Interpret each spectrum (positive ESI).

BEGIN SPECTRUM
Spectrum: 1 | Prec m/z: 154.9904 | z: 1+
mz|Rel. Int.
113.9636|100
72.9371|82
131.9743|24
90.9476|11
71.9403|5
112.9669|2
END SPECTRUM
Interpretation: Likely inorganic or metal-containing ion. Estimated probability 0.80. Eluted at 0.0 min.

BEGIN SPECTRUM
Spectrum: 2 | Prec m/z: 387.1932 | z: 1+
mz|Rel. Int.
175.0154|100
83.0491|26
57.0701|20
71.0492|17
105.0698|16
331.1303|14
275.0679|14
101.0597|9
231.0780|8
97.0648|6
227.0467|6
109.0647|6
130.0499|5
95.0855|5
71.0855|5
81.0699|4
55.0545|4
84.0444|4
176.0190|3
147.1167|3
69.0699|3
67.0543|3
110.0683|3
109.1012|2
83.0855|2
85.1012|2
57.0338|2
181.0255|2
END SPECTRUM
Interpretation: Best ion formula, uncertain: C21H27N2O5+. Eluted at 2.1 min.

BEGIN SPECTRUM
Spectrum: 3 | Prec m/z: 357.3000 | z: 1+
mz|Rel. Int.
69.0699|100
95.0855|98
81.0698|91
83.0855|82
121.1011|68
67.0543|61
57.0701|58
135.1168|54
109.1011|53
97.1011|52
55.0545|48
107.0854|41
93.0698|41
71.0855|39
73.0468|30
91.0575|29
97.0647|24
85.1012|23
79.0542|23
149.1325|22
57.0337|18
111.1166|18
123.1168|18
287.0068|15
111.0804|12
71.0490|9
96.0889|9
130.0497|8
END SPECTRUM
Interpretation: A weak lead: MG 18:1, C21H40O4, [M+H]+. Estimated probability 0.51. Eluted at 2.0 min.
Fragment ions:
  55.0545 = C4H7+
  57.0337 = C3H5O+
  57.0701 = C4H9+
  67.0543 = C5H7+
  69.0699 = C5H9+
  71.0490 = C4H7O+
  71.0855 = C5H11+
  79.0542 = C6H7+
  81.0698 = C6H9+
  83.0855 = C6H11+
  85.1012 = C6H13+
  93.0698 = C7H9+
  95.0855 = C7H11+
  97.0647 = C6H9O+
  97.1011 = C7H13+
  107.0854 = C8H11+
  109.1011 = C8H13+
  111.0804 = C7H11O+
  111.1166 = C8H15+
  121.1011 = C9H13+
  123.1168 = C9H15+
  135.1168 = C10H15+
  149.1325 = C11H17+

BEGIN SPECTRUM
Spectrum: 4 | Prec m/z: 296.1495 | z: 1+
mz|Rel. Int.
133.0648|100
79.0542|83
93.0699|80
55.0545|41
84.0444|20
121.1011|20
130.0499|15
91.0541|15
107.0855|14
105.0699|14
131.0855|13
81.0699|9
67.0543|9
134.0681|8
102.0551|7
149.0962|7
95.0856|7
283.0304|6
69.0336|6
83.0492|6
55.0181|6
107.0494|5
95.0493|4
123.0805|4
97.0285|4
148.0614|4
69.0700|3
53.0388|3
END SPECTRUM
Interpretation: Likely formula C15H21NO5 ([M+H]+, ion C15H22NO5+). Estimated probability 0.88. Eluted at 2.1 min.
Fragment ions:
  55.0181 = C3H3O+
  55.0545 = C4H7+
  67.0543 = C5H7+
  69.0336 = C4H5O+
  79.0542 = C6H7+
  81.0699 = C6H9+
  83.0492 = C5H7O+
  84.0444 = C4H6NO+
  91.0541 = C7H7+
  93.0699 = C7H9+
  95.0493 = C6H7O+
  95.0856 = C7H11+
  102.0551 = C4H8NO2+
  105.0699 = C8H9+
  107.0494 = C7H7O+
  107.0855 = C8H11+
  121.1011 = C9H13+
  123.0805 = C8H11O+
  130.0499 = C5H8NO3+
  131.0855 = C10H11+
  133.0648 = C9H9O+
  149.0962 = C10H13O+

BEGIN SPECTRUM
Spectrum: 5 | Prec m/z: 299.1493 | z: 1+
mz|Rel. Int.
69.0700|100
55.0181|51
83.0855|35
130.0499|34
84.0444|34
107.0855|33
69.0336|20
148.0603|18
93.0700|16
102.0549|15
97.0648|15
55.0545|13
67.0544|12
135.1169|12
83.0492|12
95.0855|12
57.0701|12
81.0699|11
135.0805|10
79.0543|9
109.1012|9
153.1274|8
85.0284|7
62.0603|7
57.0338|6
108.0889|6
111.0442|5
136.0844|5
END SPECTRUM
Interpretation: Best ion formula, uncertain: C15H23O6+. Estimated probability 0.54. Eluted at 2.1 min.
Fragment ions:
  55.0181 = C3H3O+
  55.0545 = C4H7+
  57.0338 = C3H5O+
  57.0701 = C4H9+
  67.0544 = C5H7+
  69.0336 = C4H5O+
  69.0700 = C5H9+
  79.0543 = C6H7+
  81.0699 = C6H9+
  83.0492 = C5H7O+
  83.0855 = C6H11+
  85.0284 = C4H5O2+
  93.0700 = C7H9+
  95.0855 = C7H11+
  97.0648 = C6H9O+
  107.0855 = C8H11+
  109.1012 = C8H13+
  111.0442 = C6H7O2+
  135.0805 = C9H11O+
  135.1169 = C10H15+
  153.1274 = C10H17O+

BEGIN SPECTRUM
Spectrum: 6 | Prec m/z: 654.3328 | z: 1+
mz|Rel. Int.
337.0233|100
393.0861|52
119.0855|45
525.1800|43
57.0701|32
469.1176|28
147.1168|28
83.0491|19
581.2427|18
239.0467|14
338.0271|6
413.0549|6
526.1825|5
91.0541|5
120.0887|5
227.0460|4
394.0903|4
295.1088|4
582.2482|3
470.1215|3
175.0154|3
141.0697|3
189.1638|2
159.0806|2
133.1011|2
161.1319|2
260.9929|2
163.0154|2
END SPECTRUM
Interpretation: Best ion formula, uncertain: C33H54NO8P2+. Estimated probability 0.59. Eluted at 1.9 min.
Ranked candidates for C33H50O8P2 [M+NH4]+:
  CC(C)(C)c1ccc(OP2(=O)OCC3(CO2)COP(=O)(Oc2ccc(C(C)(C)C)cc2C(C)(C)C)OC3)c(C(C)(C)C)c1 (0.35)
  not listed (0.65)
Fragment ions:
  57.0701 = C4H9+
  83.0491 = C5H7O+
  91.0541 = C7H7+
  119.0855 = C9H11+
  147.1168 = C11H15+
  227.0460 = C10H12O4P+
  239.0467 = C11H12O4P+
  337.0233 = C11H15O8P2+
  393.0861 = C15H23O8P2+
  413.0549 = C17H19O8P2+
  469.1176 = C21H27O8P2+
  525.1800 = C25H35O8P2+
  581.2427 = C29H43O8P2+

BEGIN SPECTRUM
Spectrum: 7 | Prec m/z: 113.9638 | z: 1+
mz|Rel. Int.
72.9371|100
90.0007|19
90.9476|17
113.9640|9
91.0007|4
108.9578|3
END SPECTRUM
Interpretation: Likely inorganic or metal-containing ion. Estimated probability 0.65. Eluted at 0.0 min.

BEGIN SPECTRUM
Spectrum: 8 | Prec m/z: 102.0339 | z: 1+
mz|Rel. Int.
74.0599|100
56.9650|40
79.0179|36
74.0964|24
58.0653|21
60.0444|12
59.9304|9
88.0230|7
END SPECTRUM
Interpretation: Not annotated. Eluted at 0.2 min.

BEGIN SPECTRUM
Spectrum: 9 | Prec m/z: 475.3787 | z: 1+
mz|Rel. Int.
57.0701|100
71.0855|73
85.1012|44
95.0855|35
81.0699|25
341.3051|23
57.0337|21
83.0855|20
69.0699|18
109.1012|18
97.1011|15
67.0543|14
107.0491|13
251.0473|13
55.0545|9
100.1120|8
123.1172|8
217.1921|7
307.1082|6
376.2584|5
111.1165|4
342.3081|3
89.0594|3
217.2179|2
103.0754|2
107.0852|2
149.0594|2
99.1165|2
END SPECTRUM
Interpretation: Best ion formula, uncertain: C30H51O4+. Estimated probability 0.89. Eluted at 2.0 min.
Fragment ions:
  55.0545 = C4H7+
  57.0337 = C3H5O+
  57.0701 = C4H9+
  67.0543 = C5H7+
  69.0699 = C5H9+
  71.0855 = C5H11+
  81.0699 = C6H9+
  83.0855 = C6H11+
  85.1012 = C6H13+
  95.0855 = C7H11+
  97.1011 = C7H13+
  107.0491 = C7H7O+
  109.1012 = C8H13+
  111.1165 = C8H15+
  123.1172 = C9H15+
  341.3051 = C21H41O3+

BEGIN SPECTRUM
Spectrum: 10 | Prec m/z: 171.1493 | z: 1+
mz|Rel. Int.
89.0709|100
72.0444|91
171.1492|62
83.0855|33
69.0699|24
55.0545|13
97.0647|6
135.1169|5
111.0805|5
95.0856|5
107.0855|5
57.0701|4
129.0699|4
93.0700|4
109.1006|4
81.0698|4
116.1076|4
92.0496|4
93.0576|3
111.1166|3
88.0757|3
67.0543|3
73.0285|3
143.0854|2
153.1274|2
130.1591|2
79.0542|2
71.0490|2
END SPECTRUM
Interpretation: [M+H]+ of C9H18N2O; best candidate, uncertain: 3-Cyclohexyl-1,1-dimethylurea, CN(C)C(=O)NC1CCCCC1. Estimated probability 0.60. Eluted at 2.1 min.
Ranked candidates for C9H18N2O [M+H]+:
  3-Cyclohexyl-1,1-dimethylurea, CN(C)C(=O)NC1CCCCC1 (0.60)
  not listed (0.40)
Fragment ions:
  55.0545 = C4H7+
  57.0701 = C4H9+
  69.0699 = C5H9+
  72.0444 = C3H6NO+
  83.0855 = C6H11+
  89.0709 = C3H9N2O+
  93.0700 = C7H9+
  95.0856 = C7H11+
  97.0647 = C6H9O+
  107.0855 = C8H11+
  111.0805 = C7H11O+
  171.1492 = precursor

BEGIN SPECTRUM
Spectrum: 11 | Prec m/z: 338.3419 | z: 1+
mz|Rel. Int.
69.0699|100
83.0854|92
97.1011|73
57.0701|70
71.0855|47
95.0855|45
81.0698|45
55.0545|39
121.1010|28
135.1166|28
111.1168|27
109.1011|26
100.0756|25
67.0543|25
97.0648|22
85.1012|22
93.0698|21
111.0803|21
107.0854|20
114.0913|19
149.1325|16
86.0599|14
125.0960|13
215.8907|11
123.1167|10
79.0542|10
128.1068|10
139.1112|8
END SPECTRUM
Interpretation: Likely formula C22H43NO ([M+H]+, ion C22H44NO+). Estimated probability 0.90. Eluted at 1.9 min.
Fragment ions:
  55.0545 = C4H7+
  57.0701 = C4H9+
  67.0543 = C5H7+
  69.0699 = C5H9+
  71.0855 = C5H11+
  79.0542 = C6H7+
  81.0698 = C6H9+
  83.0854 = C6H11+
  85.1012 = C6H13+
  86.0599 = C4H8NO+
  93.0698 = C7H9+
  95.0855 = C7H11+
  97.0648 = C6H9O+
  97.1011 = C7H13+
  100.0756 = C5H10NO+
  107.0854 = C8H11+
  109.1011 = C8H13+
  111.0803 = C7H11O+
  111.1168 = C8H15+
  114.0913 = C6H12NO+
  121.1010 = C9H13+
  123.1167 = C9H15+
  125.0960 = C8H13O+
  128.1068 = C7H14NO+
  135.1166 = C10H15+
  139.1112 = C9H15O+
  149.1325 = C11H17+

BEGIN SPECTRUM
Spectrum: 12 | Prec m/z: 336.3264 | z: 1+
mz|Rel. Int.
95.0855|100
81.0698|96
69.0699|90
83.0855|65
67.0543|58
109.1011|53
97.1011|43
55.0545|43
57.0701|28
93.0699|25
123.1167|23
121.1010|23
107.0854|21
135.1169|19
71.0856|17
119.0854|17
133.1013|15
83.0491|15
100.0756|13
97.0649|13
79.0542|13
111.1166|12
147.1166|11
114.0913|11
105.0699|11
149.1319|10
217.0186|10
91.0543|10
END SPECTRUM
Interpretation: A weak lead: FA 22:2 amide, C22H41NO, [M+H]+. Estimated probability 0.61. Eluted at 2.0 min.
Fragment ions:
  55.0545 = C4H7+
  57.0701 = C4H9+
  67.0543 = C5H7+
  69.0699 = C5H9+
  71.0856 = C5H11+
  79.0542 = C6H7+
  81.0698 = C6H9+
  83.0491 = C5H7O+
  83.0855 = C6H11+
  91.0543 = C7H7+
  93.0699 = C7H9+
  95.0855 = C7H11+
  97.0649 = C6H9O+
  97.1011 = C7H13+
  100.0756 = C5H10NO+
  105.0699 = C8H9+
  107.0854 = C8H11+
  109.1011 = C8H13+
  111.1166 = C8H15+
  114.0913 = C6H12NO+
  119.0854 = C9H11+
  121.1010 = C9H13+
  123.1167 = C9H15+
  133.1013 = C10H13+
  135.1169 = C10H15+
  147.1166 = C11H15+
  149.1319 = C11H17+

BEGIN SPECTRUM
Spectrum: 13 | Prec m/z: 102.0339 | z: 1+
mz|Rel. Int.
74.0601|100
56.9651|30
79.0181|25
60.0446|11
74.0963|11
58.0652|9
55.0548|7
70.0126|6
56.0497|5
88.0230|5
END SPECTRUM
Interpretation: No confident match or formula. Eluted at 0.9 min.

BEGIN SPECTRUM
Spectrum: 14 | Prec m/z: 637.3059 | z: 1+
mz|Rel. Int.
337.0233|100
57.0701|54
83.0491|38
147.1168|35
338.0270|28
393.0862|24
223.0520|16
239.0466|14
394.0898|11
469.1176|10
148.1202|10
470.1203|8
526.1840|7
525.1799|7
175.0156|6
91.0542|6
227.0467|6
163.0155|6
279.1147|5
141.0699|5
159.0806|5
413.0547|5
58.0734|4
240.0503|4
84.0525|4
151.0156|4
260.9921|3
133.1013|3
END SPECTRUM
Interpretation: Best ion formula, uncertain: C33H51O8P2+. A better scan would help confirm this. Estimated probability 0.75. Eluted at 2.0 min.
Ranked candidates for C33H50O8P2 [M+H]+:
  CC(C)(C)c1ccc(OP2OCC3(CO2)COP(Oc2ccc(C(C)(CO)CO)cc2C(C)(C)C)OC3)c(C(C)(C)C)c1 (in silico) (0.08)
  CC(C)(C)c1ccc(OP2(=O)OCC3(CO2)COP(=O)(Oc2ccc(C(C)(C)C)cc2C(C)(C)C)OC3)c(C(C)(C)C)c1 (0.07)
  not listed (0.85)
Fragment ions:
  57.0701 = C4H9+
  83.0491 = C5H7O+
  91.0542 = C7H7+
  141.0699 = C11H9+
  147.1168 = C11H15+
  159.0806 = C11H11O+
  163.0155 = C5H8O4P+
  175.0156 = C6H8O4P+
  223.0520 = C11H12O3P+
  227.0467 = C10H12O4P+
  239.0466 = C11H12O4P+
  279.1147 = C15H20O3P+
  337.0233 = C11H15O8P2+
  393.0862 = C15H23O8P2+
  413.0547 = C17H19O8P2+
  469.1176 = C21H27O8P2+
  525.1799 = C25H35O8P2+

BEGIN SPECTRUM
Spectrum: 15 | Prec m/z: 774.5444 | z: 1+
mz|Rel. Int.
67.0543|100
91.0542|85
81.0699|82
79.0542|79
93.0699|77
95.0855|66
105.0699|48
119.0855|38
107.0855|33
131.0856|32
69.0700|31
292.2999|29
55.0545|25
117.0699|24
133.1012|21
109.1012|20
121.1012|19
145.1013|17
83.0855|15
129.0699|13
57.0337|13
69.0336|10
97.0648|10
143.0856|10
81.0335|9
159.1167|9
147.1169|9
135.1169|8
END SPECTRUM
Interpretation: Best ion formula, uncertain: C45H77NO7P+. Estimated probability 0.89. Eluted at 2.2 min.
Fragment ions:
  55.0545 = C4H7+
  57.0337 = C3H5O+
  67.0543 = C5H7+
  69.0336 = C4H5O+
  69.0700 = C5H9+
  79.0542 = C6H7+
  81.0335 = C5H5O+
  81.0699 = C6H9+
  83.0855 = C6H11+
  91.0542 = C7H7+
  93.0699 = C7H9+
  95.0855 = C7H11+
  97.0648 = C6H9O+
  105.0699 = C8H9+
  107.0855 = C8H11+
  109.1012 = C8H13+
  117.0699 = C9H9+
  119.0855 = C9H11+
  121.1012 = C9H13+
  129.0699 = C10H9+
  131.0856 = C10H11+
  133.1012 = C10H13+
  135.1169 = C10H15+
  143.0856 = C11H11+
  145.1013 = C11H13+
  147.1169 = C11H15+
  159.1167 = C12H15+
  292.2999 = C20H38N+

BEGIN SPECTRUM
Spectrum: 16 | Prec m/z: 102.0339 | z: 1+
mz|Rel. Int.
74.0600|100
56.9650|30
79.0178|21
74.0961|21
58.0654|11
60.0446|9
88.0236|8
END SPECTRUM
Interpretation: Not annotated. Eluted at 1.3 min.

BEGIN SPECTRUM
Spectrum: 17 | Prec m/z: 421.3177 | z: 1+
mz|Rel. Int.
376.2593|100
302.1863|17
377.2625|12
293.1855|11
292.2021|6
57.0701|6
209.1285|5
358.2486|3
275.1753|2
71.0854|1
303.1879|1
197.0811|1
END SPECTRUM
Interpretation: Neutral losses: C2H7N to 376.2593. By mass alone: 57.0701 C4H9+. Ranked ion formulas (unconfirmed): C23H41N4O3+ (score 0.48, explains 71%). Eluted at 2.0 min.

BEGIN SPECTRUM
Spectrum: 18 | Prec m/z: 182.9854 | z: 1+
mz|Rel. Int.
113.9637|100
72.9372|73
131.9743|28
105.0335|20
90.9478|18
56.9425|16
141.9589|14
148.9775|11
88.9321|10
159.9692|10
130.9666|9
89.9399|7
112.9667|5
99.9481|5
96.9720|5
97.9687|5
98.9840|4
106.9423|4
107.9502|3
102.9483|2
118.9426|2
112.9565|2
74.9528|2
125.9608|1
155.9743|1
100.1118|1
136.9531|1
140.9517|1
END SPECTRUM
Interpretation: Likely inorganic or metal-containing ion. Estimated probability 0.80. Eluted at 0.0 min.

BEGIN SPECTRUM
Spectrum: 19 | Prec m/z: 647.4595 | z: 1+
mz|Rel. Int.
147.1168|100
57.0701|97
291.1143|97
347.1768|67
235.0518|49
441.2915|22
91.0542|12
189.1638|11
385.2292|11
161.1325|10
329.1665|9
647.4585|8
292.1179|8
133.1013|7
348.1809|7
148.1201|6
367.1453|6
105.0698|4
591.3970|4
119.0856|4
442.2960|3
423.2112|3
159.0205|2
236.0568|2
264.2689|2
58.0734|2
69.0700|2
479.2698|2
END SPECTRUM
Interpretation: [M+H]+ of C42H63O3P; best candidate, uncertain: Irgafos 168, CC(C)(C)c1ccc(OP(Oc2ccc(C(C)(C)C)cc2C(C)(C)C)Oc2ccc(C(C)(C)C)cc2C(C)(C)C)c(C(C)(C)C)c1. Estimated probability 0.50. Eluted at 1.9 min.
Ranked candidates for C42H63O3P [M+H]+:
  Irgafos 168, CC(C)(C)c1ccc(OP(Oc2ccc(C(C)(C)C)cc2C(C)(C)C)Oc2ccc(C(C)(C)C)cc2C(C)(C)C)c(C(C)(C)C)c1 (0.50)
  tris(3,5-ditert-butylphenyl) phosphite, CC(C)(C)c1cc(OP(Oc2cc(C(C)(C)C)cc(C(C)(C)C)c2)Oc2cc(C(C)(C)C)cc(C(C)(C)C)c2)cc(C(C)(C)C)c1 (0.07)
  not listed (0.43)
Fragment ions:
  57.0701 = C4H9+
  91.0542 = C7H7+
  105.0698 = C8H9+
  133.1013 = C10H13+
  147.1168 = C11H15+
  161.1325 = C12H17+
  189.1638 = C14H21+
  235.0518 = C12H12O3P+
  291.1143 = C16H20O3P+
  347.1768 = C20H28O3P+
  367.1453 = C22H24O3P+
  647.4585 = precursor

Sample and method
Source: Mus musculus
Preparation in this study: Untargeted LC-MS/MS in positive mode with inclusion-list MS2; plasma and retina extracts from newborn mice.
This injection: method: positive mode LC-MS/MS
Data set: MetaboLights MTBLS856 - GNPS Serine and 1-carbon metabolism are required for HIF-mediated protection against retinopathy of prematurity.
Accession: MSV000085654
